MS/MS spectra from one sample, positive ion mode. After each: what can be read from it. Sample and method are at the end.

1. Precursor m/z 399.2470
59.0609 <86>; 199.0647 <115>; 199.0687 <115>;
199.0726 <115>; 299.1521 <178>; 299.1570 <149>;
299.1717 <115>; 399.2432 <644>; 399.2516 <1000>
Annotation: Ion formula probably C18H40O7P+. A better scan would help confirm this. Retention time: 101 s.

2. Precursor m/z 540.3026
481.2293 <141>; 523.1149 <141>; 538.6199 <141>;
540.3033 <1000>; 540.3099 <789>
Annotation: Ion formula probably C26H48NNaO7P+. A better scan would help confirm this. Retention time: 112 s.

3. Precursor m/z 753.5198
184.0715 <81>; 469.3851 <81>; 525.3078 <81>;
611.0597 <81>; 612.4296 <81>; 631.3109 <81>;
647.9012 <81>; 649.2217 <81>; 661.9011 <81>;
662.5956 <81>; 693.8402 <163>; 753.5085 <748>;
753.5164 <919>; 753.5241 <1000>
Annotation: Ion formula probably C42H75NO8P+. The selected precursor is its M+1 isotope peak. Retention time: 411 s.

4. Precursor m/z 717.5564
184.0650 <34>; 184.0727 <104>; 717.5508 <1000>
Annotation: Ion C39H78N2O7P+, likely [M+H]+ of C39H77N2O7P; structure open. Retention time: 431 s.
Fragment ions: 717.5508 = C39H78N2O7P+ (precursor); 184.0727 = C5H15NO4P+

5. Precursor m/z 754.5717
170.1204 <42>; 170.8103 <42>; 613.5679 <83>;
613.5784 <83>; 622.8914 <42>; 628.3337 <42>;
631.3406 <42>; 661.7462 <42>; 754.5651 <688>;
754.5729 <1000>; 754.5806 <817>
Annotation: Ion formula probably C41H82NNaO7P+. This ion alone may not settle the call. Retention time: 734 s.

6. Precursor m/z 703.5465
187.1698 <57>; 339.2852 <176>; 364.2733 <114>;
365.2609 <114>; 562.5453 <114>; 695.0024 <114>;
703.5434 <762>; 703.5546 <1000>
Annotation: Ion formula probably C39H77NO7P+. The selected precursor is its M+1 isotope peak. Retention time: 737 s.

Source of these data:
Species: Homo sapiens
Preparation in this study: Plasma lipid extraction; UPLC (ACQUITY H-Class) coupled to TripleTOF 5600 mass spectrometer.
Material: plasma
Project: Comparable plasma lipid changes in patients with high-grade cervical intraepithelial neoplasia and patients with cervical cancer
Keywords: Cervical cancer, Lipid metabolism
MassIVE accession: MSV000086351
